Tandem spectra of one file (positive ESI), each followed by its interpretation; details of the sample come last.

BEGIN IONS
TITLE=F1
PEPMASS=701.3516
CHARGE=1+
43.0169 236 C2H3O+
43.0534 170 C3H7+
55.0540 382 C4H7+
57.0684 218
67.0545 180 C5H7+
83.0485 594 C5H7O+
84.0508 169
111.0033 172
115.0519 173
131.0846 160 C10H11+
143.0851 293 C11H11+
147.0796 156 C10H11O+
161.0956 303 C11H13O+
171.0803 903 C12H11O+
173.0940 167 C10H14NaO+
189.0903 779 C12H13O2+
205.0849 327 C12H13O3+
213.0898 549 C14H13O2+
215.1060 374 C14H15O2+
231.1019 999 C14H15O3+
251.0909 231 C13H15O5+
255.0986 272 C14H16NaO3+
259.0966 324 C15H15O4+
277.1071 232 C15H17O5+
337.1395 220 C19H22NaO4+
365.2049 156
387.1394 394 C19H24NaO7+
496.2773 209
END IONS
Tentative composition C36H54NaO12+. This scan alone may not settle the call. Retention 291 s.

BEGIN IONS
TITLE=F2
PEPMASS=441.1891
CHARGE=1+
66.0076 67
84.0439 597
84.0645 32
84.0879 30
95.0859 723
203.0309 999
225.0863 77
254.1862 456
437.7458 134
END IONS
By mass alone: 95.0859 C7H11+, 84.0439 C4H6NO+. Retention 287 s.

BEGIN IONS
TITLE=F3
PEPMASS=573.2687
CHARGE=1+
55.0538 90 C4H7+
57.0693 26
83.0486 458 C5H7O+
84.0526 26
127.1099 52
161.1311 26
215.1630 77 C12H23O3+
237.1461 999 C12H22NaO3+
237.2241 29
238.1499 50
283.1498 69 C13H24NaO5+
291.1220 179 C16H19O5+
473.2149 528
502.0057 27
573.2689 232 C29H42NaO10+ precursor
END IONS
Likely Neohelmanthicin B, CC=C(C)C(=O)OC(c1cc(OC)c2c(c1)OCO2)C(C)OC(=O)C(C)(O)C(C)OC(=O)CCCCCCC (C29H42O10, [M+Na]+). Likely class: Benzodioxoles. Retention 283 s.
Possible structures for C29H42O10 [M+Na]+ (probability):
71% Neohelmanthicin B, CC=C(C)C(=O)OC(c1cc(OC)c2c(c1)OCO2)C(C)OC(=O)C(C)(O)C(C)OC(=O)CCCCCCC
29% something else

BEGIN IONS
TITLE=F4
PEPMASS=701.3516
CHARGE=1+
83.0490 218 C5H7O+
143.0851 999 C11H11+
147.0801 406 C10H11O+
159.1132 218
160.0874 457 C11H12O+•
161.0962 357 C11H13O+
171.0782 598 C10H12NaO+
185.0945 363
189.0894 658
199.0748 261 C13H11O2+
205.0847 342 C12H13O3+
213.0901 321 C14H13O2+
217.0854 508 C13H13O3+
231.1017 772 C14H15O3+
233.0815 219 C13H13O4+
237.0869 239 C14H14NaO2+
242.0883 233
253.0840 232
277.1048 258
281.0789 325
281.1135 247 C16H18NaO3+
335.2187 322
369.1293 223
369.1634 370 C29H21+
395.2181 260
415.1729 724
489.0294 220
497.2839 274 C28H42NaO6+
END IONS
Tentative composition C36H54NaO12+. This scan alone may not settle the call. Retention 289 s.

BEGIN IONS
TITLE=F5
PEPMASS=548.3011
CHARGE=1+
119.0852 473 C9H11+
133.0647 115 C9H9O+
235.1463 48 C18H19+
237.1625 25
263.1277 63 C15H19O4+
307.1167 111 C16H19O6+
397.1992 127 C24H29O5+
411.1791 108 C24H27O6+
531.2743 999 C33H39O6+ (NH3 lost)
531.3911 24
532.2756 80
END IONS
Ion C33H42NO6+, likely [M+NH4]+ of C33H38O6; structure open. Retention 291 s.

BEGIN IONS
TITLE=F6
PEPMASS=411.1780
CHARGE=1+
83.0471 40
151.1452 32
173.0199 958 C8H6NaO3+
173.0568 291 C9H10NaO2+
173.1923 31
174.9093 36
177.0502 60
217.0459 38
263.1260 24
283.1302 999
283.2143 20
283.8569 43
284.1297 49
284.2459 23
299.0875 66 C15H16NaO5+
300.0973 405
301.1045 362
336.0113 26
371.9037 20
411.1775 660 C22H28NaO6+ precursor
END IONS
Ion C22H28NaO6+, likely [M+Na]+ of C22H28O6; structure open. Retention 281 s.

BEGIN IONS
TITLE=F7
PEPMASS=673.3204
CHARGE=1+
83.0492 49 C5H7O+
121.1011 29 C9H13+
127.1083 72
143.0845 34 C11H11+
231.1007 27 C14H15O3+
237.0864 18 C14H14NaO2+
251.1636 32 C15H23O3+
259.0998 23
275.1267 26
277.1032 36 C13H18NaO5+
337.1790 68
338.1844 22
341.1375 47
369.1299 20
370.1322 47
381.2037 40
387.1379 82 C19H24NaO7+
425.2328 23 C26H33O5+
429.1481 39 C21H26NaO8+
460.2753 22
469.1852 80 C24H30NaO8+
513.2469 116
514.0594 21
573.2638 72
575.5037 134
613.2982 222
614.3013 19
673.3194 999 C34H50NaO12+ precursor
END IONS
Tentative composition C34H50NaO12+. Retention 285 s.

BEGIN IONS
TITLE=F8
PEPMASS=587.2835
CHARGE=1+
55.0530 409 C4H7+
57.0696 98 C4H9+
69.0687 47 C5H9+
71.0845 221 C5H11+
81.0689 116 C6H9+
83.0490 999 C5H7O+
83.0931 23
97.0636 23
118.0403 46
124.1178 22
133.0644 65 C9H9O+
141.1269 225 C9H17O+
145.1006 38
191.0691 41 C11H11O3+
251.1609 217 C13H24NaO3+
289.1080 22
297.1662 34
331.0907 68
469.2268 35
END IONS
Ion C30H44NaO10+, likely [M+Na]+ of C30H44O10; structure open. Retention 287 s.
Possible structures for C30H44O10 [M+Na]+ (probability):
15% CC=C(C)C(=O)OC(c1cc(OC)c2c(c1)OCO2)C(C)OC(=O)C(C)(O)C(C)OC(=O)CCCCCCCC (in silico)
85% something else

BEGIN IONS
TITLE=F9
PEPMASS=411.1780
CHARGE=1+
45.0316 128
154.9684 106
158.1151 42
172.1271 38
173.0209 999 C8H6NaO3+
173.0893 50
173.1032 28
245.8396 97
266.9006 132
END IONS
Tentative composition C22H28NaO6+. Retention 280 s.

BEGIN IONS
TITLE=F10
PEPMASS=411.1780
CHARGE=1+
43.0530 999 C3H7+
71.0838 134
91.0518 156
101.0699 310
101.1119 22
118.9186 92
133.0680 388
173.0215 677 C8H6NaO3+
173.0529 83
173.0789 36
173.8088 33
187.2222 443
194.9483 571
195.0217 32
213.0874 275 C12H14NaO2+
END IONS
Tentative composition C22H28NaO6+. Retention 281 s.

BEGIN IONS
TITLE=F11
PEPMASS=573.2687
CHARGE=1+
43.0535 80 C3H7+
46.0561 25
55.0536 489 C4H7+
57.0322 25
57.0694 381 C4H9+
57.0842 49
81.0706 28
83.0486 999 C5H7O+
83.0855 60 C6H11+
84.0511 39
93.0682 45
95.0843 59 C7H11+
99.0421 43 C3H8NaO2+
107.0822 29
109.1000 99 C8H13+
112.9985 69
127.1117 218 C8H15O+
143.0472 41 C8H8NaO+
145.0993 23
147.0433 83 C9H7O2+
161.0575 25
177.0542 22
191.0672 123 C9H12NaO3+
233.1128 49 C12H18NaO3+
237.1433 39
247.0950 29
283.1446 46
473.2141 67
END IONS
Likely Neohelmanthicin B, CC=C(C)C(=O)OC(c1cc(OC)c2c(c1)OCO2)C(C)OC(=O)C(C)(O)C(C)OC(=O)CCCCCCC (C29H42O10, [M+Na]+). Retention 281 s.
Possible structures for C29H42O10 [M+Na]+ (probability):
74% Neohelmanthicin B, CC=C(C)C(=O)OC(c1cc(OC)c2c(c1)OCO2)C(C)OC(=O)C(C)(O)C(C)OC(=O)CCCCCCC
26% something else

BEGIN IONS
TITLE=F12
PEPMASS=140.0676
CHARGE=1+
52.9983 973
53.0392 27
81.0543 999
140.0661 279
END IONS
Tentative composition C5H11NNaO2+. Retention 283 s.
Possible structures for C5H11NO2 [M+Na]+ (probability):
41% Isovaline, CCC(C)(N)C(=O)O
59% something else

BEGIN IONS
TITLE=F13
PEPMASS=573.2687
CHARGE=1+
55.0536 308 C4H7+
57.0690 225 C4H9+
67.0533 58 C5H7+
83.0483 999 C5H7O+
83.0950 36
109.1010 60 C8H13+
111.1125 23
115.0535 43 C9H7+
118.0426 28
119.0817 21
127.1098 115
137.0584 65 C8H9O2+
140.0673 126
161.0581 117 C8H10NaO2+
176.0441 28
177.0514 72 C8H10NaO3+
187.0380 47 C11H7O3+
191.0701 71 C11H11O3+
207.0659 63 C11H11O4+
209.0782 70 C9H14NaO4+
213.1236 34
217.0869 55 C13H13O3+
233.1152 38
237.1462 208
243.1556 50 C11H24NaO4+
END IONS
Likely Neohelmanthicin B, CC=C(C)C(=O)OC(c1cc(OC)c2c(c1)OCO2)C(C)OC(=O)C(C)(O)C(C)OC(=O)CCCCCCC (C29H42O10, [M+Na]+). Retention 283 s.
Possible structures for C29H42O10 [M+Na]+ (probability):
75% Neohelmanthicin B, CC=C(C)C(=O)OC(c1cc(OC)c2c(c1)OCO2)C(C)OC(=O)C(C)(O)C(C)OC(=O)CCCCCCC
25% something else

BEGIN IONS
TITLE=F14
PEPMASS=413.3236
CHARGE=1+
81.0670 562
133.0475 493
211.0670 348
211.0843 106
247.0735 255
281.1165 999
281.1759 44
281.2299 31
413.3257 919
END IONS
Tentative composition C22H46NaO5+. This scan alone may not settle the call. Retention 282 s.

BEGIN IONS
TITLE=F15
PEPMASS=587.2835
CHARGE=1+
55.0537 937 C4H7+
56.9650 36
57.0692 138 C4H9+
71.0843 243 C5H11+
83.0486 999 C5H7O+
86.9058 42
109.0993 175
113.1462 25
141.1274 307 C9H17O+
141.1519 31
169.1431 37
193.0843 181
231.0990 93 C12H16NaO3+
249.1090 79 C12H18NaO4+
251.7873 21
257.1759 122 C14H25O4+
289.1053 217
END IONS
Ion C30H44NaO10+, likely [M+Na]+ of C30H44O10; structure open. Retention 290 s.
Possible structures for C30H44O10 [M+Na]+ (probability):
15% CC=C(C)C(=O)OC(c1cc(OC)c2c(c1)OCO2)C(C)OC(=O)C(C)(O)C(C)OC(=O)CCCCCCCC (in silico)
85% something else

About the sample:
Source: Thapsia garganica
Preparation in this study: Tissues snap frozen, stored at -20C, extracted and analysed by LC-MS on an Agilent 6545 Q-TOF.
Project: Thapsia Chemical Defense
